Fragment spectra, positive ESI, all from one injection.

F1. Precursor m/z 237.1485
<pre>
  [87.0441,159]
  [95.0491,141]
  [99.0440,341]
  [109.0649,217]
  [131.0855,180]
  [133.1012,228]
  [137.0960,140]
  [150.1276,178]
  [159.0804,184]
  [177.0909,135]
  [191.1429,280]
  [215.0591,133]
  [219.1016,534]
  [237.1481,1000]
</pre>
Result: Ion formula C14H21O3+; adduct and structure open. Estimated probability 0.99. Eluted at 124 s.
Peaks:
237.1481 precursor
191.1429 C13H19O+ loss of CH2O2
177.0909 C11H13O2+ loss of C3H8O
159.0804 C11H11O+ loss of C3H10O2
137.0960 C9H13O+ loss of C5H8O2
133.1012 C10H13+ loss of C4H8O3
131.0855 C10H11+ loss of C4H10O3
109.0649 C7H9O+ loss of C7H12O2
99.0440 C5H7O2+ loss of C9H14O
95.0491 C6H7O+ loss of C8H14O2
87.0441 C4H7O2+ loss of C10H14O

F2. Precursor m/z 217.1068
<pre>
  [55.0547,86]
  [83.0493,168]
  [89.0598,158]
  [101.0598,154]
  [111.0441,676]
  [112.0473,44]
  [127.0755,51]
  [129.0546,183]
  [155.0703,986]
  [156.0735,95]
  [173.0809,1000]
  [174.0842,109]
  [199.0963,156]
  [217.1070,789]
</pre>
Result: Tentatively Lactone G (AA-DEG), O=C1CCCCC(=O)OCCOCCO1 (C10H16O5, [M+H]+). Estimated probability 0.62. Eluted at 127 s.
Candidates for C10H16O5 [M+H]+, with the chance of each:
Lactone G (AA-DEG), O=C1CCCCC(=O)OCCOCCO1 62%
none of these 38%
Peaks:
217.1070 precursor
199.0963 C10H15O4+ loss of H2O
173.0809 C8H13O4+ loss of C2H4O
155.0703 C8H11O3+ loss of C2H6O2
129.0546 C6H9O3+ loss of C4H8O2
127.0755 C7H11O2+ loss of C3H6O3
111.0441 C6H7O2+ loss of C4H10O3
101.0598 C5H9O2+ loss of C5H8O3
89.0598 C4H9O2+ loss of C6H8O3
83.0493 C5H7O+ loss of C5H10O4
55.0547 C4H7+ loss of C6H10O5

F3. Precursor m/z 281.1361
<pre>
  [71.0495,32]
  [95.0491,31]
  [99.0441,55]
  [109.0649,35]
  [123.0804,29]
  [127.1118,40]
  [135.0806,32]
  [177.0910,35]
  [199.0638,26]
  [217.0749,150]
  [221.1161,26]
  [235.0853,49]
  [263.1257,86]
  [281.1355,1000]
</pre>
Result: Likely formula C13H22O5 ([M+Na]+, ion C13H22NaO5+). Estimated probability 0.77. Eluted at 123 s.
Peaks:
281.1355 precursor
263.1257 C13H20NaO4+ loss of H2O
221.1161 C11H18NaO3+ loss of C2H4O2
177.0910 C11H13O2+ loss of C2H9NaO3
135.0806 C9H11O+ loss of C4H11NaO4
127.1118 C8H15O+ loss of C5H7NaO4
109.0649 C7H9O+ loss of C6H13NaO4
99.0441 C5H7O2+ loss of C8H15NaO3
95.0491 C6H7O+ loss of C7H15NaO4
71.0495 C4H7O+

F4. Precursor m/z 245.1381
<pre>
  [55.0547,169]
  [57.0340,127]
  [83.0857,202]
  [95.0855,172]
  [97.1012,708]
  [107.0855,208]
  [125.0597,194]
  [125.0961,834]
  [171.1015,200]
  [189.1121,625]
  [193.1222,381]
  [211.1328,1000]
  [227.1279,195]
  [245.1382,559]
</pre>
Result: Ion formula C12H21O5+; adduct and structure open. Estimated probability 1.00. Eluted at 129 s.
Peaks:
245.1382 precursor
227.1279 C12H19O4+ loss of H2O
189.1121 C9H17O4+ loss of C3H4O
171.1015 C9H15O3+ loss of C3H6O2
125.0597 C7H9O2+ loss of C5H12O3
107.0855 C8H11+ loss of C4H10O5
97.1012 C7H13+ loss of C5H8O5
95.0855 C7H11+ loss of C5H10O5
83.0857 C6H11+ loss of C6H10O5
57.0340 C3H5O+ loss of C9H16O4
55.0547 C4H7+ loss of C8H14O5

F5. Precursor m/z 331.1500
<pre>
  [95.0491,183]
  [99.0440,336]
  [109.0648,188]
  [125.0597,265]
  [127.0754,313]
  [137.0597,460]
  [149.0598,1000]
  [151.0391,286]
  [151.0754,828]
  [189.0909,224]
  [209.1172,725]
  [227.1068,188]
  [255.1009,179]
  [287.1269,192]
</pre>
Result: No confident formula. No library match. Eluted at 127 s.

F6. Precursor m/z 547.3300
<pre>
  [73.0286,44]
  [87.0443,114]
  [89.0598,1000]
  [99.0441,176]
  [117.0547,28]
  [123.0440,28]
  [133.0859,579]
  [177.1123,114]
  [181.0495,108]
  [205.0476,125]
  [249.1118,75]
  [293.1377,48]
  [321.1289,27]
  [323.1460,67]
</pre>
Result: Likely dodecaethylene glycol, OCCOCCOCCOCCOCCOCCOCCOCCOCCOCCOCCOCCO (C24H50O13, [M+H]+). Class: Organooxygen compounds. Estimated probability 0.80. Eluted at 126 s.
Candidates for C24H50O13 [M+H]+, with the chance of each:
dodecaethylene glycol, OCCOCCOCCOCCOCCOCCOCCOCCOCCOCCOCCOCCO 80%
none of these 20%
Peaks:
293.1377 C16H21O5+
249.1118 C14H17O4+
181.0495 C9H9O4+
177.1123 C8H17O4+
133.0859 C6H13O3+
99.0441 C5H7O2+
89.0598 C4H9O2+
87.0443 C4H7O2+
73.0286 C3H5O2+

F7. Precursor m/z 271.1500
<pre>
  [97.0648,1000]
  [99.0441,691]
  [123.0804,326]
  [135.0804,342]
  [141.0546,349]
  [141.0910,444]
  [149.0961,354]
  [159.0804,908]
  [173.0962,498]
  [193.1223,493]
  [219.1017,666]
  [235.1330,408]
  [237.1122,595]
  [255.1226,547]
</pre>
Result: No confident formula. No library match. Eluted at 124 s.

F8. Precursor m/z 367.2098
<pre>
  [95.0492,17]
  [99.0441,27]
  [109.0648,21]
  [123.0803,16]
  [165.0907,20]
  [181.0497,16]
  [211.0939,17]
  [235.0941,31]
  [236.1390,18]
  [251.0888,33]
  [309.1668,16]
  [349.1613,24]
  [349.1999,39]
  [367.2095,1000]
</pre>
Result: Likely formula C20H30O6 ([M+H]+, ion C20H31O6+). This scan alone may not settle the call. Estimated probability 0.75. Eluted at 128 s.
Peaks:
367.2095 precursor
349.1999 C20H29O5+ loss of H2O
181.0497 C9H9O4+ loss of C11H22O2
165.0907 C10H13O2+
109.0648 C7H9O+
99.0441 C5H7O2+
95.0492 C6H7O+

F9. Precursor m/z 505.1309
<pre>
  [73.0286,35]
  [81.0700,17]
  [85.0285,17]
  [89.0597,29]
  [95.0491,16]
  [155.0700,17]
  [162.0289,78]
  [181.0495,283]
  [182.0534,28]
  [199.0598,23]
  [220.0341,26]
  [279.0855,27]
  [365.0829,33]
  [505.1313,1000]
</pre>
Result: [M+Na]+ of C22H26O12; a weak lead is 4-Hydroxy-2-methoxyphenol 1-O-(6-O-syringoyl)glucoside, COc1cc(O)ccc1OC1OC(COC(=O)c2cc(OC)c(O)c(OC)c2)C(O)C(O)C1O or something close to it. Class: Tannins. Estimated probability 0.51. Eluted at 128 s.
Candidates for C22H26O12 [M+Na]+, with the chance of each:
4-Hydroxy-2-methoxyphenol 1-O-(6-O-syringoyl)glucoside, COc1cc(O)ccc1OC1OC(COC(=O)c2cc(OC)c(O)c(OC)c2)C(O)C(O)C1O 10%
COc1cc(OC2OC(COC(=O)c3cc(OC)c(O)c(OC)c3)C(O)C(O)C2O)ccc1O 8%
none of these 82%
Peaks:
505.1313 precursor
365.0829 C15H18NaO9+ loss of C7H8O3
199.0598 C9H11O5+
181.0495 C9H9O4+
162.0289 C7H7NaO3+•
155.0700 C8H11O3+
95.0491 C6H7O+
89.0597 C4H9O2+
85.0285 C4H5O2+
81.0700 C6H9+
73.0286 C3H5O2+

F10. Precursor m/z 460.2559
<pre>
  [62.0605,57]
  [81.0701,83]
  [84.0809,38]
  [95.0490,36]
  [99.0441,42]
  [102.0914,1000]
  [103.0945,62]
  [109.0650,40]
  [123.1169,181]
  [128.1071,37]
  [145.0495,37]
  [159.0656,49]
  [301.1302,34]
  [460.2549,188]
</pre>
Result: Fragments with one fitting formula: 123.1169 C9H15+, 81.0701 C6H9+, 62.0605 C2H8NO+. Ranked ion formulas (unconfirmed): C22H38NO9+ (score 0.17, explains 91%). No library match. Eluted at 130 s.

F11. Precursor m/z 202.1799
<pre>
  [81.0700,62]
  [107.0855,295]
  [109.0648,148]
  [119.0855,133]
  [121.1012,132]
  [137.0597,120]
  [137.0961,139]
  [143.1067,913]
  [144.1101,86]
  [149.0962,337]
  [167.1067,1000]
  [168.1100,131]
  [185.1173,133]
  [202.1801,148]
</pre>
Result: Ion formula C11H24NO2+; adduct and structure open. Some main peaks are unassigned, so the spectrum may be mixed. Eluted at 125 s.

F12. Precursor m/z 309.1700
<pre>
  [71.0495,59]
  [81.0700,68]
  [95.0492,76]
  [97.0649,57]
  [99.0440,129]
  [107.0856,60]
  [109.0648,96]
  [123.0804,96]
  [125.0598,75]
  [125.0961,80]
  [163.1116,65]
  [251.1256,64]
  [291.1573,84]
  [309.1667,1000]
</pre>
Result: Neutral losses: C6H10O4 to 163.1116. Fragments with one fitting formula: 107.0856 C8H11+, 81.0700 C6H9+. No confident formula. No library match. Eluted at 122 s.

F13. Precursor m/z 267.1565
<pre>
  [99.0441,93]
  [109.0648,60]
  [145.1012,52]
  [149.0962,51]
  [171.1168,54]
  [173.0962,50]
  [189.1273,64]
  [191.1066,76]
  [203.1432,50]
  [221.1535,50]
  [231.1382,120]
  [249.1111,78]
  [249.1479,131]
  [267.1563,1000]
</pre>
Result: Best ion formula, uncertain: C13H24NaO4+. This scan alone may not settle the call. Estimated probability 0.81. Eluted at 122 s.
Peaks:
267.1563 precursor
249.1479 C13H22NaO3+ loss of H2O
189.1273 C13H17O+ loss of H7NaO3
171.1168 C13H15+ loss of H9NaO4
149.0962 C10H13O+ loss of C3H11NaO3
145.1012 C11H13+ loss of C2H11NaO4
109.0648 C7H9O+ loss of C6H15NaO3
99.0441 C5H7O2+ loss of C8H17NaO2

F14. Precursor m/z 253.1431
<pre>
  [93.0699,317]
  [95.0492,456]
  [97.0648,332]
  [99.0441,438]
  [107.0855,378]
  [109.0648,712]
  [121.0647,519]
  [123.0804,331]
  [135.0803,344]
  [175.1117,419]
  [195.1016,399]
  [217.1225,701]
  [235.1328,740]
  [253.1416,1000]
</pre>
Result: Ion formula C14H21O4+; adduct and structure open. This scan alone may not settle the call. Estimated probability 0.95. Eluted at 124 s.
Peaks:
253.1416 precursor
235.1328 C14H19O3+ loss of H2O
217.1225 C14H17O2+ loss of 2 H2O
195.1016 C11H15O3+ loss of C3H6O
175.1117 C12H15O+ loss of C2H6O3
135.0803 C9H11O+ loss of C5H10O3
121.0647 C8H9O+ loss of C6H12O3
109.0648 C7H9O+ loss of C7H12O3
107.0855 C8H11+ loss of C6H10O4
99.0441 C5H7O2+ loss of C9H14O2
97.0648 C6H9O+ loss of C8H12O3
95.0492 C6H7O+ loss of C8H14O3
93.0699 C7H9+ loss of C7H12O4

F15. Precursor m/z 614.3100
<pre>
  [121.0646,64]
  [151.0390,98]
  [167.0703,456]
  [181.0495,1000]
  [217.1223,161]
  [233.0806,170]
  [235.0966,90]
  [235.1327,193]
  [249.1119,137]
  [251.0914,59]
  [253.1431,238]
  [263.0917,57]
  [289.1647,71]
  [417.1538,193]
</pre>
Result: Ranked ion formulas (unconfirmed): C30H49NO10P+ (score 0.19, explains 97%). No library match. Eluted at 125 s.

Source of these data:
Sample origin: Homo sapiens
Mass spectrometer: Q Exactive
Time: day 1
Method: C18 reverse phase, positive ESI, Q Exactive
Extract: ethanol-water (9:1)
Material: arm skin swab
